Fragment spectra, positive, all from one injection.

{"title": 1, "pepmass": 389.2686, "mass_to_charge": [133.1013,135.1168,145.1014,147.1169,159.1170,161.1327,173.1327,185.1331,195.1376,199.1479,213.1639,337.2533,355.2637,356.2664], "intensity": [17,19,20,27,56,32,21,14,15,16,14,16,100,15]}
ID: Composition C24H37O4+; not identified further. Confidence 0.99. Retention time: 4.9 min.
Assigned peaks: 213.1639: C16H21+; 199.1479: C15H19+; 195.1376: C12H19O2+; 185.1331: C14H17+; 173.1327: C13H17+; 161.1327: C12H17+; 159.1170: C12H15+; 147.1169: C11H15+; 145.1014: C11H13+; 135.1168: C10H15+; 133.1013: C10H13+

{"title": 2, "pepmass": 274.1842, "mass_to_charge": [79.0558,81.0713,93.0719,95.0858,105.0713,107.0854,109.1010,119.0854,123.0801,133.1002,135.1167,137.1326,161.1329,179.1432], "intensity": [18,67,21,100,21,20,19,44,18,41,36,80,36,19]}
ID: Ion formula probably C14H28NO2S+. Confidence 0.71. Retention time: 4.9 min.
Assigned peaks: 179.1432: C12H19O+ (loss of C2H9NOS); 161.1329: C12H17+; 137.1326: C10H17+; 135.1167: C10H15+; 133.1002: C10H13+; 123.0801: C8H11O+; 119.0854: C9H11+; 109.1010: C8H13+; 107.0854: C8H11+; 95.0858: C7H11+

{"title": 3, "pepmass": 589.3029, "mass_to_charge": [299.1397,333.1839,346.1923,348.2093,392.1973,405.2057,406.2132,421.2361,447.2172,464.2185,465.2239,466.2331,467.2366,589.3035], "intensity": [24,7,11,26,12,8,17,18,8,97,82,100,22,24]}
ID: C33H41N4O6+; most likely C33H40N4O6 as [M+H]+. No structure assigned. Confidence 0.87. Retention time: 4.8 min.
Structure candidates for C33H40N4O6 [M+H]+, most likely first: CC=C1C(=CC2=NC(=Cc3[nH]c(CC4NC(=O)C(CC)=C4C)c(C)c3CCC(=O)O)C(CCC(=O)O)=C2C)NC(=O)C1C (in silico) (13%); none of these (87%)
Assigned peaks: 589.3035: C33H41N4O6+ precursor; 466.2331: C26H32N3O5+; 465.2239: C26H31N3O5+•; 464.2185: C26H30N3O5+; 447.2172: C28H31O5+; 406.2132: C24H28N3O3+; 405.2057: C26H29O4+; 392.1973: C23H26N3O3+; 348.2093: C24H28O2+•; 346.1923: C22H24N3O+; 333.1839: C23H25O2+; 299.1397: C17H19N2O3+

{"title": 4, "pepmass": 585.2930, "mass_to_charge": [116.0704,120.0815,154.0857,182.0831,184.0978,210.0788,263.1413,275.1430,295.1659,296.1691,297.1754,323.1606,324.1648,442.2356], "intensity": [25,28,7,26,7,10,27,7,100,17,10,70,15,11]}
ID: C30H41N4O8+; most likely C30H40N4O8 as [M+H]+. No structure assigned. Confidence 0.74. Retention time: 4.6 min.
Assigned peaks: 323.1606: C16H23N2O5+; 297.1754: C10H25N4O6+; 295.1659: C15H23N2O4+; 275.1430: C20H19O+; 263.1413: C17H17N3+•; 210.0788: C13H10N2O+•; 184.0978: C9H14NO3+; 182.0831: C12H10N2+•; 154.0857: C8H12NO2+; 120.0815: C8H10N+; 116.0704: C5H10NO2+

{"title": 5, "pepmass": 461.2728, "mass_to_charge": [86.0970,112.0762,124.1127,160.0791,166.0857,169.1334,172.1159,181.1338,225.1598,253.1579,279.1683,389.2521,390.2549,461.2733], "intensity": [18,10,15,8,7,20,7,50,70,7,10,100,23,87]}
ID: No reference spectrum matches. Formula: undetermined. By mass alone: 124.1127 C8H14N+, 112.0762 C6H10NO+, 86.0970 C5H12N+. Retention time: 4.8 min.

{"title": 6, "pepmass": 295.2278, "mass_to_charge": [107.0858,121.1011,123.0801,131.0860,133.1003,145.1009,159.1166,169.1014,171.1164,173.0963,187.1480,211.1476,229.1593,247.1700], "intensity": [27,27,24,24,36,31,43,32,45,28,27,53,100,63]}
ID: Ion formula probably C18H31O3+. Confidence 0.54. Retention time: 4.5 min.
Assigned peaks: 247.1700: C16H23O2+ (loss of C2H8O); 229.1593: C16H21O+ (loss of C2H10O2); 211.1476: C16H19+ (loss of C2H12O3); 159.1166: C12H15+; 145.1009: C11H13+; 133.1003: C10H13+; 131.0860: C10H11+; 123.0801: C8H11O+; 121.1011: C9H13+; 107.0858: C8H11+

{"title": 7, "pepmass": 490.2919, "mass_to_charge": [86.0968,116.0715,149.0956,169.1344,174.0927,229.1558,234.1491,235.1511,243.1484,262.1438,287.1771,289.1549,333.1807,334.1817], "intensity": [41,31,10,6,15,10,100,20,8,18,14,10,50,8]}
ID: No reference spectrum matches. Formula: undetermined. By mass alone: 169.1344 C9H17N2O+, 116.0715 C5H10NO2+, 86.0968 C5H12N+. Retention time: 5.1 min.

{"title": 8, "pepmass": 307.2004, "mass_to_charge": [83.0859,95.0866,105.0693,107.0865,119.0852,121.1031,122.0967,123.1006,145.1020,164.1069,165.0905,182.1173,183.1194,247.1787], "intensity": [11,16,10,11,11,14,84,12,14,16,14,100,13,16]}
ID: Ion formula probably C17H27N2O3+. Confidence 0.51. Retention time: 4.5 min.
Assigned peaks: 182.1173: C10H16NO2+; 165.0905: C10H13O2+; 164.1069: C10H14NO+; 145.1020: C11H13+; 122.0967: C8H12N+; 119.0852: C9H11+; 107.0865: C8H11+; 105.0693: C8H9+; 83.0859: C6H11+

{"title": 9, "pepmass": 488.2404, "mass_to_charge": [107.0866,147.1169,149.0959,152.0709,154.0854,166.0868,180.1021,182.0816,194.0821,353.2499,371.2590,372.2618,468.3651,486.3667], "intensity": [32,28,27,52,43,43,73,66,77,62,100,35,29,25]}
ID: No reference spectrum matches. Formula: undetermined. By mass alone: 152.0709 C8H10NO2+, 147.1169 C11H15+. Retention time: 4.7 min.

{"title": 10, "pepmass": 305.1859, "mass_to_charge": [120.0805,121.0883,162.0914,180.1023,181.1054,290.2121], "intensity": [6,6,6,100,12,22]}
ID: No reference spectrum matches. Formula candidates: C17H25N2O3+ (60% of fragment height). By mass alone: 120.0805 C8H10N+. Retention time: 4.4 min.

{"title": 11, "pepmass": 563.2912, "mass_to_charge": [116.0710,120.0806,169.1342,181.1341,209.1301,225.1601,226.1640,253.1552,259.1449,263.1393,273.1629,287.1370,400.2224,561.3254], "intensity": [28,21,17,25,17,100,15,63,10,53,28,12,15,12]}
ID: Ion formula probably C28H43N4O6S+. Confidence 0.53. Retention time: 4.9 min.
Assigned peaks: 400.2224: C22H30N3O4+; 287.1370: C8H23N4O5S+; 263.1393: C14H19N2O3+; 259.1449: C15H19N2O2+; 253.1552: C13H21N2O3+; 225.1601: C12H21N2O2+; 181.1341: C10H17N2O+; 169.1342: C9H17N2O+; 120.0806: C8H10N+; 116.0710: C5H10NO2+

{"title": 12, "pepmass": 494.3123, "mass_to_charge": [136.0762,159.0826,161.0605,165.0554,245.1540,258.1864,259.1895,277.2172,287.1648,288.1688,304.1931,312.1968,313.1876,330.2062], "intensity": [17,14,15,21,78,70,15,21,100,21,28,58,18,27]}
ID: C27H44NO7+; most likely C27H43NO7 as [M+H]+. No structure assigned. Confidence 0.84. Retention time: 4.6 min.
Assigned peaks: 330.2062: C20H28NO3+; 313.1876: C16H27NO5+•; 287.1648: C18H23O3+; 277.2172: C18H29O2+; 258.1864: C17H24NO+; 245.1540: C16H21O2+; 165.0554: C9H9O3+; 161.0605: C10H9O2+; 136.0762: C8H10NO+

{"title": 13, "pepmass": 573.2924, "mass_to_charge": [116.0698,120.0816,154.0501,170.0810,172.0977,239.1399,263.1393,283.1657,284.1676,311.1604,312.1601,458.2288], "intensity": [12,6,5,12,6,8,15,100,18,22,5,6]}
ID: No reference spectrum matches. Formula: undetermined. By mass alone: 172.0977 C8H14NO3+, 154.0501 C7H8NO3+, 120.0816 C8H10N+, 116.0698 C5H10NO2+. Retention time: 5.1 min.

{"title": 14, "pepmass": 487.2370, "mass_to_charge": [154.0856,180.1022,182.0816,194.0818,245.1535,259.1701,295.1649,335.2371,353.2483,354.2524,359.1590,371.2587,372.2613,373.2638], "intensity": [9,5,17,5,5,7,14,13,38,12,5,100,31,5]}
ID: Ion formula probably C24H39O8S+. This scan alone may not settle the call. Retention time: 4.6 min.

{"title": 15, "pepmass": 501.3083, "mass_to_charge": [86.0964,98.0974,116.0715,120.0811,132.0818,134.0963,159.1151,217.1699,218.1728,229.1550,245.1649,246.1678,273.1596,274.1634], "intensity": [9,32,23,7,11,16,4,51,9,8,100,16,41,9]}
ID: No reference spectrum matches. Formula: undetermined. By mass alone: 134.0963 C9H12N+, 120.0811 C8H10N+, 116.0715 C5H10NO2+, 86.0964 C5H12N+. Retention time: 4.5 min.

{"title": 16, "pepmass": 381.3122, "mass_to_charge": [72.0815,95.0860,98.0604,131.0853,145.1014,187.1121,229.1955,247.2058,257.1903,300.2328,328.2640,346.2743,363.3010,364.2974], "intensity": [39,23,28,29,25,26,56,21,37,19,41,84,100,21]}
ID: Ion formula probably C22H41N2O3+. Confidence 0.69. Retention time: 4.6 min.
Assigned peaks: 363.3010: C22H39N2O2+ (loss of H2O); 346.2743: C22H36NO2+ (loss of H2O + NH3); 328.2640: C22H34NO+ (loss of 2 H2O + NH3); 300.2328: C20H30NO+ (loss of C2H11NO2); 247.2058: C17H27O+; 187.1121: C13H15O+; 145.1014: C11H13+; 131.0853: C10H11+; 98.0604: C5H8NO+; 95.0860: C7H11+; 72.0815: C4H10N+

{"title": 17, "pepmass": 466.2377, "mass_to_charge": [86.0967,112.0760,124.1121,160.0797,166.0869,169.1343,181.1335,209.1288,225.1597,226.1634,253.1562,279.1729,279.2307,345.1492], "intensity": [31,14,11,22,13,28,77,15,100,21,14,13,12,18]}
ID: C23H36N3O5S+; most likely C23H35N3O5S as [M+H]+. No structure assigned. Confidence 0.86. Retention time: 4.5 min.
Assigned peaks: 345.1492: C15H25N2O5S+; 253.1562: C16H19N3+•; 225.1597: C12H21N2O2+; 209.1288: C11H17N2O2+; 181.1335: C10H17N2O+; 169.1343: C9H17N2O+; 166.0869: C9H12NO2+; 160.0797: C7H14NOS+; 124.1121: C8H14N+; 112.0760: C6H10NO+; 86.0967: C5H12N+

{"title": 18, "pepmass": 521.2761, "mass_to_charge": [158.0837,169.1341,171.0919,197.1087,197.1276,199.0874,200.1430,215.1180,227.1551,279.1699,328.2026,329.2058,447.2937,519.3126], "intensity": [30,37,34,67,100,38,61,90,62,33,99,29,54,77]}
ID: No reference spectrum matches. Formula: undetermined. By mass alone: 171.0919 C11H11N2+, 169.1341 C9H17N2O+. Retention time: 5.0 min.

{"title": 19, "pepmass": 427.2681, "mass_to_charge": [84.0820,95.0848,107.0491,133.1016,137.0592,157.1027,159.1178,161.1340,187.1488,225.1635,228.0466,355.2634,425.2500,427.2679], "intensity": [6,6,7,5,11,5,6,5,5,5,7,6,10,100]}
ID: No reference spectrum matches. Formula: undetermined. By mass alone: 133.1016 C10H13+, 95.0848 C7H11+. Retention time: 4.8 min.

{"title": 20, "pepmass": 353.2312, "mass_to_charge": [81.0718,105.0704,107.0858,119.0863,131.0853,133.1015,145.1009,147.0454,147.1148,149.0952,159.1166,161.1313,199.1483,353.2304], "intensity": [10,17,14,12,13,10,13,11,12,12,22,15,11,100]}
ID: Ion formula probably C20H33O5+. Confidence 0.80. Retention time: 4.8 min.
Assigned peaks: 353.2304: C20H33O5+ precursor; 159.1166: C12H15+; 149.0952: C10H13O+; 145.1009: C11H13+; 133.1015: C10H13+; 131.0853: C10H11+; 119.0863: C9H11+; 107.0858: C8H11+; 105.0704: C8H9+

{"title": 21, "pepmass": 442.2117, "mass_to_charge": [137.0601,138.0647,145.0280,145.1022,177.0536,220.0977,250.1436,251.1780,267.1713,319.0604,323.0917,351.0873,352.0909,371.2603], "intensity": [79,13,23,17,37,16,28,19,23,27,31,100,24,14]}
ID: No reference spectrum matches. Formula: undetermined. Retention time: 4.7 min.

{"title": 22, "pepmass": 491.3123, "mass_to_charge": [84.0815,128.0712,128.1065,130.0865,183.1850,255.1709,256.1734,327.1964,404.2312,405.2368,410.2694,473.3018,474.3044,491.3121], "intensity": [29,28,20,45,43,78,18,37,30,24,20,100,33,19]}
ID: Ion formula probably C27H43N2O6+. This scan alone may not settle the call. Confidence 0.75. Retention time: 5.0 min.
Assigned peaks: 491.3121: C27H43N2O6+ precursor; 473.3018: C27H41N2O5+ (loss of H2O); 410.2694: C26H36NO3+ (loss of CH7NO3); 405.2368: C22H33N2O5+ (loss of C5H10O); 404.2312: C22H32N2O5+•; 327.1964: C21H27O3+; 255.1709: C13H23N2O3+; 183.1850: C11H23N2+; 130.0865: C6H12NO2+; 128.1065: C7H14NO+; 128.0712: C6H10NO2+; 84.0815: C5H10N+

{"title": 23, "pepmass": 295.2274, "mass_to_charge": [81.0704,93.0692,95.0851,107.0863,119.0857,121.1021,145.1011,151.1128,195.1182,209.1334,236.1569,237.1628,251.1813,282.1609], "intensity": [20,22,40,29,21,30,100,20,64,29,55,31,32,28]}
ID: Composition C18H31O3+; not identified further. Retention time: 4.8 min.

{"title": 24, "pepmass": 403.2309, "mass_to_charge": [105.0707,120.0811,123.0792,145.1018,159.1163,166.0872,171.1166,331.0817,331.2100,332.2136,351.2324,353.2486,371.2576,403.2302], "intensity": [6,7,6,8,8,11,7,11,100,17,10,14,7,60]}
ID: C18H36NaO8+; most likely C18H36O8 as [M+Na]+. No structure assigned. This scan alone may not settle the call. Confidence 0.86. Retention time: 4.4 min.
Structure candidates for C18H36O8 [M+Na]+, most likely first: CCC(C)COCCOCCOCCOCCOCCOCCC(=O)O (20%); CC(O)COC(C)COC(C)COC(C)COC(C)COCCC(=O)O (19%); CCCCCOCCOCCOCCOCCOCCOCCC(=O)O (4%); none of these (57%)
Assigned peaks: 403.2302: C18H36NaO8+ precursor; 171.1166: C13H15+; 159.1163: C12H15+; 145.1018: C11H13+; 105.0707: C8H9+

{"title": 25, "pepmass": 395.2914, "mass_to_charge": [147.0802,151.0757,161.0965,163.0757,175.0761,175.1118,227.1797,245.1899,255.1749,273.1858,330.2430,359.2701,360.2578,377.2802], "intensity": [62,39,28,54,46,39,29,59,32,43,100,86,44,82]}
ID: C22H39N2O4+; most likely C22H38N2O4 as [M+H]+. No structure assigned. This scan alone may not settle the call. Confidence 0.71. Retention time: 4.9 min.
Assigned peaks: 377.2802: C22H37N2O3+ (loss of H2O); 359.2701: C22H35N2O2+ (loss of 2 H2O); 330.2430: C21H32NO2+ (loss of CH7NO2); 245.1899: C17H25O+; 175.1118: C12H15O+; 175.0761: C11H11O2+; 163.0757: C10H11O2+; 161.0965: C11H13O+; 151.0757: C9H11O2+; 147.0802: C10H11O+

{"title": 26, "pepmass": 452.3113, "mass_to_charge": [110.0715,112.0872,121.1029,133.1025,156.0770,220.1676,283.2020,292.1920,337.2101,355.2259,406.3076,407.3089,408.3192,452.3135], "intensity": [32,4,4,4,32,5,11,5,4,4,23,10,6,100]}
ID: C24H42N3O5+; most likely C24H41N3O5 as [M+H]+. No structure assigned. Confidence 0.81. Retention time: 4.5 min.
Structure candidates for C24H41N3O5 [M+H]+, most likely first: O=C(O)CCCCCCCCCCCCCCCCC(=O)NC(Cc1cnc[nH]1)C(=O)O (in silico) (12%); none of these (88%)
Assigned peaks: 452.3135: C24H42N3O5+ precursor; 406.3076: C23H40N3O3+ (loss of CH2O2); 355.2259: C23H31O3+ (loss of CH11N3O2); 292.1920: C17H26NO3+; 283.2020: C15H27N2O3+; 156.0770: C6H10N3O2+; 112.0872: C5H10N3+; 110.0715: C5H8N3+

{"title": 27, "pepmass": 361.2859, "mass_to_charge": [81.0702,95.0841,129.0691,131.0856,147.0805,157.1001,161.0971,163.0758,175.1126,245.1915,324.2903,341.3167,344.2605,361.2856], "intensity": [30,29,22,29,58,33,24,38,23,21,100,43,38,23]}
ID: Composition C22H37N2O2+; not identified further. This scan alone may not settle the call. Retention time: 5.0 min.

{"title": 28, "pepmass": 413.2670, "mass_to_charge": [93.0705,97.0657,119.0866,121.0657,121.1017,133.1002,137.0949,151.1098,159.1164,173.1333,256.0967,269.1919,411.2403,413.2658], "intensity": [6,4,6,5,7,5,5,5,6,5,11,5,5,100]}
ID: Ion formula probably C24H38NaO4+. Confidence 0.66. Retention time: 4.7 min.
Structure candidates for C24H38O4 [M+Na]+, most likely first: Apocholic acid, CC(CCC(=O)O)C1CCC2=C3CCC4CC(O)CCC4(C)C3CC(O)C21C (35%); none of these (65%)
Assigned peaks: 413.2658: C24H38NaO4+ precursor; 173.1333: C13H17+; 159.1164: C12H15+; 151.1098: C8H16NaO+; 121.1017: C9H13+; 121.0657: C8H9O+; 97.0657: C6H9O+; 93.0705: C7H9+

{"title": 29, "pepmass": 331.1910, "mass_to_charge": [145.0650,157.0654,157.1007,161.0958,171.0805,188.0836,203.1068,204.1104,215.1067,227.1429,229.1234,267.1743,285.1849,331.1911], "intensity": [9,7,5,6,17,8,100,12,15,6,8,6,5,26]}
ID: Tentatively 15-Hydroxy-7-oxodehydroabietic acid, CC(C)(O)c1ccc2c(c1)C(=O)CC1C(C)(C(=O)O)CCCC21C or a related isomer (C20H26O4, [M+H]+). Confidence 0.56. Retention time: 5.0 min.
Structure candidates for C20H26O4 [M+H]+, most likely first: 15-Hydroxy-7-oxodehydroabietic acid, CC(C)(O)c1ccc2c(c1)C(=O)CC1C(C)(C(=O)O)CCCC21C (39%); none of these (61%)
Assigned peaks: 331.1911: C20H27O4+ precursor; 285.1849: C19H25O2+ (loss of CH2O2); 267.1743: C19H23O+ (loss of CH2O2 + H2O); 229.1234: C15H17O2+; 227.1429: C16H19O+; 215.1067: C14H15O2+; 203.1068: C13H15O2+; 171.0805: C12H11O+; 161.0958: C11H13O+; 157.1007: C12H13+; 157.0654: C11H9O+; 145.0650: C10H9O+

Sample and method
Species: Mus musculus
Instrument: maXis
Study design: Fecal metabolomics of mice to study how APE1 protects the digestive tract from DNA damage initiated by bacterial infection. Mouse groups (wild type, heterozygous, and other genotypes) were sampled at several weeks.
Preparation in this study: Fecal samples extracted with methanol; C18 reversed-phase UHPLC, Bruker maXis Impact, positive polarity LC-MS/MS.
Sample: method: C18 RP-UHPLC, positive mode, maXis Impact; material: feces; extract: methanol
Title: SEED Mouse Fecal
